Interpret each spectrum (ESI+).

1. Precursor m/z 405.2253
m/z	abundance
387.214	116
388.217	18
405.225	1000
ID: Ion C21H34NaO6+, likely [M+Na]+ of C21H34O6; structure open. It comes off at 2.9 min.
Possible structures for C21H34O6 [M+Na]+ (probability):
0.16 Sarcostin, CC(O)C1(O)CCC2(O)C3(O)CC=C4CC(O)CCC4(C)C3CC(O)C12C
0.03 CC(O)C1(O)CCC2(O)C3CC=C4CC(O)CCC4(C)C3C(O)C2(O)C1C
0.81 other
Fragment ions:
405.225 C21H34NaO6+ (precursor)
387.214 C21H32NaO5+ loss of H2O

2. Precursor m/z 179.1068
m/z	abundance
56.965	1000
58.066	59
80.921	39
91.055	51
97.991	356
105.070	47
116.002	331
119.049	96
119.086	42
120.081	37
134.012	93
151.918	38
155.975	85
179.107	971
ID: Ion formula C11H15O2+; adduct and structure open. A better scan would help confirm this. It comes off at 2.9 min.

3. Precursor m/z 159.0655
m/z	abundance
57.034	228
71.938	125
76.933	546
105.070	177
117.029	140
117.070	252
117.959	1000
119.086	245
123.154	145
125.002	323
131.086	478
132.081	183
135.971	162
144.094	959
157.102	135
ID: Likely inorganic or metal-containing ion. A better scan would help confirm this. It comes off at 2.9 min.

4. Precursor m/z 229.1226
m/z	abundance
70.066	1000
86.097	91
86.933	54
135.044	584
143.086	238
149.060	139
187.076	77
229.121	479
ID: Small ions: 143.086 C11H11+, 86.097 C5H12N+, 70.066 C4H8N+. Possible markers: 70.066 (proline immonium). It comes off at 3.0 min.

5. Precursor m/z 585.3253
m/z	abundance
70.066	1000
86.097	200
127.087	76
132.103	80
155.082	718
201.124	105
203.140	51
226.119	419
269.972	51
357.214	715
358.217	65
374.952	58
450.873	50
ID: Ion C26H45N6O9+, likely [M+H]+ of C26H44N6O9; structure open. Likely class: Polypeptides. It comes off at 3.0 min.
Fragment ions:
357.214 C16H29N4O5+
226.119 C10H16N3O3+
201.124 C9H17N2O3+
155.082 C7H11N2O2+
132.103 C6H14NO2+
127.087 C6H11N2O+
86.097 C5H12N+
70.066 C4H8N+

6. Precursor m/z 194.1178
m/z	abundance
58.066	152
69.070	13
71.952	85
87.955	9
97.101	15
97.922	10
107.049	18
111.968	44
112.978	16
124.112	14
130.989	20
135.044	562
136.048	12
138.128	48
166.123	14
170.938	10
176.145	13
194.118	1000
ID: Ion C11H16NO2+, likely [M]+ of C11H16NO2; structure open. It comes off at 3.0 min.
Possible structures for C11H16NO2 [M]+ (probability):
0.48 (4-carboxyphenyl)methyl-trimethylazanium, C[N+](C)(C)Cc1ccc(C(=O)O)cc1
0.03 (3-carboxyphenyl)methyl-trimethylazanium, C[N+](C)(C)Cc1cccc(C(=O)O)c1
0.49 other
Fragment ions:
194.118 C11H16NO2+ (precursor)
138.128 C9H16N+ loss of C2O2
135.044 C8H7O2+ loss of C3H9N
58.066 C3H8N+ loss of C8H8O2

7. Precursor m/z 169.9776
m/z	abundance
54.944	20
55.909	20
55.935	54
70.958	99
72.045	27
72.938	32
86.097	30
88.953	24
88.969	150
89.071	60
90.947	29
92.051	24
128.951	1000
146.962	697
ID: Likely inorganic or metal-containing ion. It comes off at 3.0 min.

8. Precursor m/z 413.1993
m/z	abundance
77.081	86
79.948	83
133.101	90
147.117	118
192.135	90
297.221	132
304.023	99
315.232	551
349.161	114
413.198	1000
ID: Ion formula probably C21H33O6S+. It comes off at 3.0 min.
Possible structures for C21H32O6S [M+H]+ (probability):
0.16 CC(=O)C1(OS(=O)(=O)O)CCC2C3CC=C4CC(O)CCC4(C)C3CCC21C
0.12 CC(=O)C1CCC2C3CC(=O)C4CC(OS(=O)(=O)O)CCC4(C)C3CCC12C
0.04 CC(=O)C1CCC2C3CC=C4CC(OS(=O)(=O)O)CC(O)C4(C)C3CCC12C
0.68 other
Fragment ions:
413.198 C21H33O6S+ (precursor)
315.232 C21H31O2+ loss of H2O4S
147.117 C11H15+
133.101 C10H13+

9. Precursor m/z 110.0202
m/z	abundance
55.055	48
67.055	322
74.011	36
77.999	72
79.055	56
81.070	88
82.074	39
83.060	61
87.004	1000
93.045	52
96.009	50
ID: Reads as magnesium adduct ion (MgC2H4N3O+). A better scan would help confirm this. It comes off at 3.1 min.

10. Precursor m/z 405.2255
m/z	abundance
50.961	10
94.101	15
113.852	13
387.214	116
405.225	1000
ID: Ion C21H34NaO6+, likely [M+Na]+ of C21H34O6; structure open. A better scan would help confirm this. It comes off at 3.1 min.
Possible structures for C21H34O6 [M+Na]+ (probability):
0.14 Sarcostin, CC(O)C1(O)CCC2(O)C3(O)CC=C4CC(O)CCC4(C)C3CC(O)C12C
0.03 CC(O)C1(O)CCC2(O)C3CC=C4CC(O)CCC4(C)C3C(O)C2(O)C1C
0.83 other
Fragment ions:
405.225 C21H34NaO6+ (precursor)
387.214 C21H32NaO5+ loss of H2O

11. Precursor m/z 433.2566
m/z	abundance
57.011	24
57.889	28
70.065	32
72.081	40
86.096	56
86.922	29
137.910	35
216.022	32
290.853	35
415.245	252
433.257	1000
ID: Small ions: 86.096 C5H12N+, 72.081 C4H10N+, 70.065 C4H8N+. Possible markers: 86.096 (leucine or isoleucine immonium). It comes off at 3.1 min.

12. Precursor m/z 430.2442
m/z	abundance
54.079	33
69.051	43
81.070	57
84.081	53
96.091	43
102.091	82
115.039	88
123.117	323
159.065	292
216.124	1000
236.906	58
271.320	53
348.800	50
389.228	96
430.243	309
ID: [M+H]+ of C21H35NO8, probably COC(=O)CCC(=O)OCCN1C(C)(C)CC(OC(=O)CCC(=O)OC)CC1(C)C. It comes off at 3.1 min.
Possible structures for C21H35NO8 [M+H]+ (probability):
0.76 COC(=O)CCC(=O)OCCN1C(C)(C)CC(OC(=O)CCC(=O)OC)CC1(C)C
0.24 other
Fragment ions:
430.243 C21H36NO8+ (precursor)
216.124 C10H18NO4+
159.065 C7H11O4+ from *CCOC(=O)CCC(=O)OC
123.117 C9H15+
115.039 C5H7O3+ from *C(=O)CCC(=O)OC
102.091 C5H12NO+
84.081 C5H10N+ tetrahydropyridinium (piperidine type)
81.070 C6H9+

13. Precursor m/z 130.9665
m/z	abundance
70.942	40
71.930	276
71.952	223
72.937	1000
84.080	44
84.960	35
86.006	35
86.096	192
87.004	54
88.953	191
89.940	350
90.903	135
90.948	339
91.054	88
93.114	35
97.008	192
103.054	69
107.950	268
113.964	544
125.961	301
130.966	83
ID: Likely inorganic or metal-containing ion. It comes off at 3.2 min.

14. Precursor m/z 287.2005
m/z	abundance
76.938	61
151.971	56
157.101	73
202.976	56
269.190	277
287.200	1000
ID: Ion C19H27O2+, likely [M+H]+ of C19H26O2; structure open. Likely class: Steroids and steroid derivatives. It comes off at 3.2 min.
Possible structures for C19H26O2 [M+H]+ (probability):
0.27 androst-5-ene-3,17-dione, CC12CCC3C(CC=C4CC(=O)CCC43C)C1CCC2=O
0.07 1 androstenedione, CC12CCC3C(CCC4CC(=O)C=CC43C)C1CCC2=O
0.05 CC12CCC3C(=CCC4CC(=O)CCC43C)C1CCC2=O
0.61 other
Fragment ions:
287.200 C19H27O2+ (precursor)
269.190 C19H25O+ loss of H2O
157.101 C12H13+ loss of C7H14O2

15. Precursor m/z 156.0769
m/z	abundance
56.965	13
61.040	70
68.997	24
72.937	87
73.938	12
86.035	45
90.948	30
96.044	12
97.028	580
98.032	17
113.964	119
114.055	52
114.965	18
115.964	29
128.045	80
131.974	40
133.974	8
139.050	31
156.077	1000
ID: Ion C6H10N3O2+, likely [M+H]+ of C6H9N3O2; structure open. It comes off at 3.2 min.
Possible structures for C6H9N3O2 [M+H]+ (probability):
0.34 5-ethyl-2-imino-1,3-diazinane-4,6-dione, CCC1C(=O)NC(=N)NC1=O
0.04 2-amino-3,5,6,7a-tetrahydrofuro[2,3-d]pyrimidin-4-ol, NC1=NC2OCCC2=C(O)N1
0.62 other
Fragment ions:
156.077 C6H10N3O2+ (precursor)
139.050 C6H7N2O2+ loss of NH3
128.045 C4H6N3O2+ loss of C2H4
114.055 C5H8NO2+ loss of CH2N2
97.028 C5H5O2+ loss of CH5N3
68.997 C3HO2+ loss of C3H9N3

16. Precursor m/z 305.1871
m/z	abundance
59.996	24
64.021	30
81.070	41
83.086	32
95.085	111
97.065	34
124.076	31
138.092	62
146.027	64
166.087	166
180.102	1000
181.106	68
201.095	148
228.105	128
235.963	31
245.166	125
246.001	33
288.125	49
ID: Ion formula probably C17H25N2O3+. A better scan would help confirm this. It comes off at 3.3 min.
Fragment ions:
180.102 C10H14NO2+ loss of C7H11NO
166.087 C9H12NO2+ loss of C8H13NO
138.092 C8H12NO+ loss of C9H13NO2
95.085 C7H11+
81.070 C6H9+

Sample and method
Sample origin: Rattus norvegicus
Acquired on: Q Exactive
Preparation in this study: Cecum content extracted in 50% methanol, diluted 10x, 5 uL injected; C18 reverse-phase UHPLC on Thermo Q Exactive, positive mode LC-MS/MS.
Setting: site NY
Material: cecum
Method: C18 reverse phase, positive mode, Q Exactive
Extract: 50% MeOH
Dataset: CMI - SEED - Cecum Metabolomics
